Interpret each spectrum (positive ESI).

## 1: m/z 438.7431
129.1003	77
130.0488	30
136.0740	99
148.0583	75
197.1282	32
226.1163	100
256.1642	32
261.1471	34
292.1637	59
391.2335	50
Not annotated. Elutes at 3.4 min.

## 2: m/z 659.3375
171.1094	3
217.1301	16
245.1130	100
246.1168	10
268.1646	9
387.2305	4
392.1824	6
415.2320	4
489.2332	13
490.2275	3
Likely CC(NC(=O)C(N)C(C)C)C(=O)N1CCCC1C(=O)NC(Cc1ccccc1)C(=O)N1CCCC1C(=O)NC(CCC(=O)O)C(=O)O or a close isomer (C32H46N6O9, [M+H]+). Likely class: Carboxylic acids and derivatives. Elutes at 3.5 min.
Candidates for C32H46N6O9 [M+H]+, with the chance of each: CC(NC(=O)C(N)C(C)C)C(=O)N1CCCC1C(=O)NC(Cc1ccccc1)C(=O)N1CCCC1C(=O)NC(CCC(=O)O)C(=O)O, p=77%; not listed, p=23%

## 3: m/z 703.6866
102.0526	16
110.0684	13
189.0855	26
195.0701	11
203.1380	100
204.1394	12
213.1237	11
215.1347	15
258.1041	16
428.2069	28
Small ions: 102.0526 C4H8NO2+. Elutes at 3.3 min.

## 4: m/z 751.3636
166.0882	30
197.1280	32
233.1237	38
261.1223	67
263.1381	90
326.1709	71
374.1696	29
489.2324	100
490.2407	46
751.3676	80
Likely CC(C)C(NC(=O)C1CCCN1C(=O)C(N)Cc1ccc(O)cc1)C(=O)NC(CCC(=O)O)C(=O)N1CCCC1C(=O)NC(Cc1ccccc1)C(=O)O or a close isomer (C38H50N6O10, [M+H]+). Elutes at 3.8 min.
Candidates for C38H50N6O10 [M+H]+, with the chance of each: CC(C)C(NC(=O)C1CCCN1C(=O)C(N)Cc1ccc(O)cc1)C(=O)NC(CCC(=O)O)C(=O)N1CCCC1C(=O)NC(Cc1ccccc1)C(=O)O, p=72%; not listed, p=28%
Fragment ions: 197.1280 C10H17N2O2+; 233.1237 C8H17N4O4+; 261.1223 C14H17N2O3+; 751.3676 C38H51N6O10+ (precursor)

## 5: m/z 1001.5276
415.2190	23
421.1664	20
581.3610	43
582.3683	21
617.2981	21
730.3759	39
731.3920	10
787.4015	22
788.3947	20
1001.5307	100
[M+H]+ of C47H72N10O14; a weak lead is CC(C)CC(NC(=O)C(NC(=O)C1CCCN1C(=O)C(CCC(=O)O)NC(=O)C(CCC(N)=O)NC(=O)C(N)Cc1ccc(O)cc1)C(C)C)C(=O)NCC(=O)N1CCCC1C(=O)NC(C(=O)O)C(C)C or something close to it. A better scan would help confirm this. Elutes at 3.8 min.
Candidates for C47H72N10O14 [M+H]+, with the chance of each: CC(C)CC(NC(=O)C(NC(=O)C1CCCN1C(=O)C(CCC(=O)O)NC(=O)C(CCC(N)=O)NC(=O)C(N)Cc1ccc(O)cc1)C(C)C)C(=O)NCC(=O)N1CCCC1C(=O)NC(C(=O)O)C(C)C, p=31%; not listed, p=69%

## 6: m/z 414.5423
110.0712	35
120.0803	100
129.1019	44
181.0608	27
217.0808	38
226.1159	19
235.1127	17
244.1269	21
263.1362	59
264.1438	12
Small ions: 120.0803 C8H10N+. Possible markers: 120.0803 (phenylalanine immonium). Elutes at 3.5 min.

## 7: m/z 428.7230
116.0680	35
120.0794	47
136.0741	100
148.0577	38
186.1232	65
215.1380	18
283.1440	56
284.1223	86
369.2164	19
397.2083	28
Small ions: 116.0680 C5H10NO2+. Elutes at 3.3 min.

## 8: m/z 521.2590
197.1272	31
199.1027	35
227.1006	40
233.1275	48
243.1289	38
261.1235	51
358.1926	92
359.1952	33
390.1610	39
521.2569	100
Likely formula C25H36N4O8 ([M+H]+, ion C25H37N4O8+). A better scan would help confirm this. Elutes at 3.5 min.
Candidates for C25H36N4O8 [M+H]+, with the chance of each: CCC(C)C(NC(=O)C(CCC(=O)O)NC(=O)C1CCCN1C(=O)C(N)Cc1ccc(O)cc1)C(=O)O (in silico), p=8%; CC(C)CC(NC(=O)C(CCC(=O)O)NC(=O)C1CCCN1C(=O)C(N)Cc1ccc(O)cc1)C(=O)O (in silico), p=7%; not listed, p=85%
Fragment ions: 197.1272 C10H17N2O2+; 199.1027 C4H15N4O5+; 227.1006 C10H15N2O4+; 233.1275 C13H17N2O2+; 243.1289 C6H19N4O6+; 390.1610 C19H24N3O6+; 521.2569 C25H37N4O8+ (precursor)

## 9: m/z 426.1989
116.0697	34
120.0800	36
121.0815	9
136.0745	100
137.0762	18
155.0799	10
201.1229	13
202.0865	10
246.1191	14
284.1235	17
[M+H]+ of C23H27N3O5; a weak lead is Phe-Tyr-Pro, NC(Cc1ccccc1)C(=O)NC(Cc1ccc(O)cc1)C(=O)N1CCCC1C(=O)O or something close to it. Likely class: Carboxylic acids and derivatives. Elutes at 3.2 min.
Candidates for C23H27N3O5 [M+H]+, with the chance of each: Phe-Tyr-Pro, NC(Cc1ccccc1)C(=O)NC(Cc1ccc(O)cc1)C(=O)N1CCCC1C(=O)O, p=57%; Tyr-Phe-Pro, NC(Cc1ccc(O)cc1)C(=O)NC(Cc1ccccc1)C(=O)N1CCCC1C(=O)O, p=9%; not listed, p=34%
Fragment ions: 116.0697 C5H10NO2+; 120.0800 C8H10N+; 136.0745 C8H10NO+; 155.0799 C7H11N2O2+; 201.1229 C9H17N2O3+; 202.0865 C12H12NO2+

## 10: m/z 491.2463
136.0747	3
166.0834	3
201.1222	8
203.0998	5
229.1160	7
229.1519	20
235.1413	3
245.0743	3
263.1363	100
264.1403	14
Ion formula probably C24H35N4O7+. Elutes at 3.5 min.
Fragment ions: 201.1222 C9H17N2O3+; 203.0998 C8H15N2O4+; 229.1160 C10H17N2O4+; 229.1519 C11H21N2O3+; 263.1363 C14H19N2O3+

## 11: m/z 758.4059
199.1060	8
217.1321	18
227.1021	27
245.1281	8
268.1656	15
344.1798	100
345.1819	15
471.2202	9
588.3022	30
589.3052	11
Likely formula C37H55N7O10 ([M+H]+, ion C37H56N7O10+). Likely class: Carboxylic acids and derivatives. Elutes at 3.9 min.
Candidates for C37H55N7O10 [M+H]+, with the chance of each: CC(NC(=O)C(N)C(C)C)C(=O)N1CCCC1C(=O)NC(Cc1ccccc1)C(=O)N1CCCC1C(=O)NC(CCC(=O)O)C(=O)NC(C(=O)O)C(C)C (in silico), p=22%; not listed, p=78%
Fragment ions: 199.1060 C9H15N2O3+; 217.1321 C13H17N2O+

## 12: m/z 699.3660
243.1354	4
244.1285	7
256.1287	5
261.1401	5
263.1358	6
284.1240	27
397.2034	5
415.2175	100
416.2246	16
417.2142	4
Ranked ion formulas (unconfirmed): C43H50F3N2O3+ (100% of fragment height). Top candidate: [M+H]+ of C43H49F3N2O3. Elutes at 3.8 min.

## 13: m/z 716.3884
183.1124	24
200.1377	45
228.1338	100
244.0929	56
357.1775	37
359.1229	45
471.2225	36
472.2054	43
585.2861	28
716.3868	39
Likely formula C31H53N7O12 ([M+H]+, ion C31H54N7O12+). Elutes at 3.7 min.
Fragment ions: 183.1124 C9H15N2O2+; 200.1377 C9H18N3O2+; 228.1338 C10H18N3O3+

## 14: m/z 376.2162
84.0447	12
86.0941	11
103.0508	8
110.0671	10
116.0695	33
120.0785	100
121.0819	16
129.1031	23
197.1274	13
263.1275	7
Small ions: 116.0695 C5H10NO2+, 86.0941 C5H12N+, 84.0447 C4H6NO+. Elutes at 3.4 min.

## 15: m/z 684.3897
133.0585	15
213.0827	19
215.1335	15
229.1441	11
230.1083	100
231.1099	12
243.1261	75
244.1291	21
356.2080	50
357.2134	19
Likely formula C31H53N7O10 ([M+H]+, ion C31H54N7O10+). Likely class: Carboxylic acids and derivatives. Elutes at 3.4 min.
Fragment ions: 243.1261 C6H19N4O6+

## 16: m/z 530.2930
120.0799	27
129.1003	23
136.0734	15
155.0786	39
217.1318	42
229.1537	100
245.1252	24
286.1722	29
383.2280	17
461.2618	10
[M+H]+ of C27H39N5O6; a weak lead is CCC(C)C(NC(=O)C1CCCN1C(=O)CNC(=O)C1CCCN1C(=O)C(N)Cc1ccccc1)C(=O)O or something close to it. Likely class: Polypeptides. A better scan would help confirm this. Elutes at 3.9 min.
Candidates for C27H39N5O6 [M+H]+, with the chance of each: CCC(C)C(NC(=O)C1CCCN1C(=O)CNC(=O)C1CCCN1C(=O)C(N)Cc1ccccc1)C(=O)O, p=33%; CC(C)CC(NC(=O)C1CCCN1C(=O)CNC(=O)C1CCCN1C(=O)C(N)Cc1ccccc1)C(=O)O (in silico), p=7%; CCC(C)C(NC(=O)C1CCCN1C(=O)C(Cc1ccccc1)NC(=O)C1CCCN1C(=O)CN)C(=O)O, p=3%; not listed, p=57%
Fragment ions: 120.0799 C8H10N+; 129.1003 C6H13N2O+; 217.1318 C13H17N2O+; 229.1537 C11H21N2O3+; 461.2618 C25H37N2O6+ (loss of C2H3N3)

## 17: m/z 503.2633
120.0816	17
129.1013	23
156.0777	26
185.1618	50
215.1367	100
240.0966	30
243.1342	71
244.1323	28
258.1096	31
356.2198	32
No confident match or formula. Elutes at 3.4 min.

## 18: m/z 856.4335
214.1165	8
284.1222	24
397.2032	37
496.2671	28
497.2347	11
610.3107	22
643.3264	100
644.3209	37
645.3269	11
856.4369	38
Likely formula C37H61N9O14 ([M+H]+, ion C37H62N9O14+). Likely class: Carboxylic acids and derivatives. Elutes at 3.2 min.
Candidates for C37H61N9O14 [M+H]+, with the chance of each: CCC(C)C(NC(=O)C(CCC(=O)O)NC(=O)CNC(=O)C1CCCN1C(=O)C(NC(=O)C(N)CC(N)=O)C(C)C)C(=O)NC(C(=O)NC(CCC(=O)O)C(=O)O)C(C)C (in silico), p=7%; CC(C)CC(NC(=O)C(CCC(=O)O)NC(=O)CNC(=O)C1CCCN1C(=O)C(NC(=O)C(N)CC(N)=O)C(C)C)C(=O)NC(C(=O)NC(CCC(=O)O)C(=O)O)C(C)C (in silico), p=4%; not listed, p=89%

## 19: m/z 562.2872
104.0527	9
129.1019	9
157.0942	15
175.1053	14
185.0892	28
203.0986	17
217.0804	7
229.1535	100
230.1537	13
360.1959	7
Likely formula C24H43N5O8S ([M+H]+, ion C24H44N5O8S+). Elutes at 3.4 min.
Fragment ions: 104.0527 C4H10NS+; 129.1019 C6H13N2O+; 175.1053 C7H15N2O3+; 217.0804 C8H13N2O5+; 229.1535 C11H21N2O3+

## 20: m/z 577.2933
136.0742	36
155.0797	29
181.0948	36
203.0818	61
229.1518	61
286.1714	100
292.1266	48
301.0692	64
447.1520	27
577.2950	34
Likely formula C27H40N6O8 ([M+H]+, ion C27H41N6O8+). Likely class: Polypeptides. Elutes at 3.2 min.
Candidates for C27H40N6O8 [M+H]+, with the chance of each: CC(C)CC(NC(=O)C1CCCN1C(=O)CNC(=O)C(CCC(N)=O)NC(=O)C(N)Cc1ccc(O)cc1)C(=O)O (in silico), p=8%; CCC(C)C(NC(=O)C1CCCN1C(=O)CNC(=O)C(CCC(N)=O)NC(=O)C(N)Cc1ccc(O)cc1)C(=O)O (in silico), p=3%; not listed, p=89%
Fragment ions: 136.0742 C8H10NO+; 155.0797 C7H11N2O2+; 181.0948 C9H13N2O2+; 229.1518 C11H21N2O3+; 292.1266 C14H18N3O4+; 447.1520 C20H23N4O8+; 577.2950 C27H41N6O8+ (precursor)

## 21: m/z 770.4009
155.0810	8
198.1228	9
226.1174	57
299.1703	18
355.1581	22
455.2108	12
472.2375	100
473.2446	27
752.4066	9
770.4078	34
Ion formula probably C33H56N9O12+. Elutes at 3.3 min.
Fragment ions: 155.0810 C7H11N2O2+; 198.1228 C9H16N3O2+; 226.1174 C10H16N3O3+

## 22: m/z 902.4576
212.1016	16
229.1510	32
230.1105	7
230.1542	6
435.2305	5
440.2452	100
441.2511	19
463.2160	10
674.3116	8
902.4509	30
Ion formula probably C42H64N9O13+. Elutes at 3.8 min.
Fragment ions: 212.1016 C9H14N3O3+; 902.4509 C42H64N9O13+ (precursor)

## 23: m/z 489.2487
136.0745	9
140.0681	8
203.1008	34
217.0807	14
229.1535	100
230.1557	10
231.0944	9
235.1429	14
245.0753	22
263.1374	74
Ion formula probably C21H37N4O9+. This spectrum alone may not be enough to confirm it. Elutes at 3.5 min.
Fragment ions: 136.0745 C8H10NO+; 203.1008 C8H15N2O4+; 217.0807 C8H13N2O5+; 229.1535 C11H21N2O3+; 235.1429 C13H19N2O2+; 245.0753 C9H13N2O6+; 263.1374 C14H19N2O3+

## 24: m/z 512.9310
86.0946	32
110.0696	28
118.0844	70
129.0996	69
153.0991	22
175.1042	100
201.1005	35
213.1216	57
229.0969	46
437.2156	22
Small ions: 118.0844 C5H12NO2+, 86.0946 C5H12N+. Possible markers: 86.0946 (leucine or isoleucine immonium). Elutes at 3.4 min.

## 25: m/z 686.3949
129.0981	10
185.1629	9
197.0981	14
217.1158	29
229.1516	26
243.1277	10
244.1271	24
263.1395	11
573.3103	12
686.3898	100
Ion formula probably C33H52N9O7+. This spectrum alone may not be enough to confirm it. Elutes at 3.7 min.
Candidates for C33H51N9O7 [M+H]+, with the chance of each: CCC(C)C(NC(=O)C1CCCN1C(=O)C(Cc1ccccc1)NC(=O)C1CCCN1C(=O)CNC(=O)C(N)CCCNC(=N)N)C(=O)O, p=31%; not listed, p=69%
Fragment ions: 185.1629 C10H21N2O+; 686.3898 C33H52N9O7+ (precursor)

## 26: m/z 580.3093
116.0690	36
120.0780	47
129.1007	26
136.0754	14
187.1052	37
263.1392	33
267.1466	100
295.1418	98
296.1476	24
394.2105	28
Likely CC(NC(=O)C(NC(=O)C(Cc1ccccc1)NC(=O)C(N)Cc1ccccc1)C(C)C)C(=O)N1CCCC1C(=O)O or a close isomer (C31H41N5O6, [M+H]+). Likely class: Polypeptides. Elutes at 3.8 min.
Candidates for C31H41N5O6 [M+H]+, with the chance of each: CC(NC(=O)C(NC(=O)C(Cc1ccccc1)NC(=O)C(N)Cc1ccccc1)C(C)C)C(=O)N1CCCC1C(=O)O, p=76%; not listed, p=24%
Fragment ions: 116.0690 C5H10NO2+; 129.1007 C6H13N2O+; 136.0754 C8H10NO+; 187.1052 C8H15N2O3+; 267.1466 C17H19N2O+; 295.1418 C18H19N2O2+

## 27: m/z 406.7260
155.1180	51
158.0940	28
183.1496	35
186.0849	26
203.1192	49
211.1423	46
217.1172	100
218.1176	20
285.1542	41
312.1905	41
No confident match or formula. Elutes at 3.2 min.

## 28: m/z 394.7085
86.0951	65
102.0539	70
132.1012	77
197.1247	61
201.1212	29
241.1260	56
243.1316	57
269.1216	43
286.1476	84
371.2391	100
Small ions: 102.0539 C4H8NO2+, 86.0951 C5H12N+. Possible markers: 86.0951 (leucine or isoleucine immonium). Elutes at 3.3 min.

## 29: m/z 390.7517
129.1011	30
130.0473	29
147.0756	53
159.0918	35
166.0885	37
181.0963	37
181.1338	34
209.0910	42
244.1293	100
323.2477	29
No confident match or formula. Elutes at 3.2 min.

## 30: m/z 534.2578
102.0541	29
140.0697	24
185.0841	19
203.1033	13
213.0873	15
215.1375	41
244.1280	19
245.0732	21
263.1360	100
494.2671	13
Small ions: 102.0541 C4H8NO2+. Elutes at 3.5 min.

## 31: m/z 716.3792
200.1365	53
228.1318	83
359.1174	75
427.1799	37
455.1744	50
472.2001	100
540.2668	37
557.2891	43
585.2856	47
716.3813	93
Likely formula C31H53N7O12 ([M+H]+, ion C31H54N7O12+). Elutes at 3.7 min.
Fragment ions: 200.1365 C9H18N3O2+; 228.1318 C10H18N3O3+; 716.3813 C31H54N7O12+ (precursor)

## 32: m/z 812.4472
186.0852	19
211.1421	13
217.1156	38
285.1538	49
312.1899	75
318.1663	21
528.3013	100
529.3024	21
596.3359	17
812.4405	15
Likely formula C36H61N9O12 ([M+H]+, ion C36H62N9O12+). Elutes at 3.2 min.

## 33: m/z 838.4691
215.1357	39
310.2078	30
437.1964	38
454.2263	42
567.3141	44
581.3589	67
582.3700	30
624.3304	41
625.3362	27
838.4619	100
[M+H]+ of C38H63N9O12; a weak lead is CC(C)CC(NC(=O)C(NC(=O)C1CCCN1C(=O)C(CCC(=O)O)NC(=O)C(N)CCC(N)=O)C(C)C)C(=O)NCC(=O)N1CCCC1C(=O)NC(C(=O)O)C(C)C or something close to it. Elutes at 3.6 min.
Candidates for C38H63N9O12 [M+H]+, with the chance of each: CC(C)CC(NC(=O)C(NC(=O)C1CCCN1C(=O)C(CCC(=O)O)NC(=O)C(N)CCC(N)=O)C(C)C)C(=O)NCC(=O)N1CCCC1C(=O)NC(C(=O)O)C(C)C, p=30%; not listed, p=70%

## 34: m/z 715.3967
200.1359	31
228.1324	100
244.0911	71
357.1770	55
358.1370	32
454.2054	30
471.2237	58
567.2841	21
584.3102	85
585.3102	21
Likely formula C31H54N8O11 ([M+H]+, ion C31H55N8O11+). A better scan would help confirm this. Elutes at 3.6 min.
Fragment ions: 228.1324 C10H18N3O3+

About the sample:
Organism or sample type: Mus musculus
MS platform: maXis
Preparation in this study: Fecal cultures exposed to bile acid conjugates, extracted, and analysed by LC-MS/MS on a Bruker maXis qTOF.
Study design: Fecal cultures were incubated with microbially conjugated bile acids (amino acid conjugates of Gly, Ile, Leu, Phe, Tyr) at three concentrations. Blanks, extraction blanks, no-sample wells and unexposed fecal samples serve as controls.
This injection: method: LC-MS maXis; material: fecal culture; dose: 50 uM; treatment: Ile-conjugated bile acid
Project: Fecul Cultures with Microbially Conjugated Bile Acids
Tags: Bile acid
Accession: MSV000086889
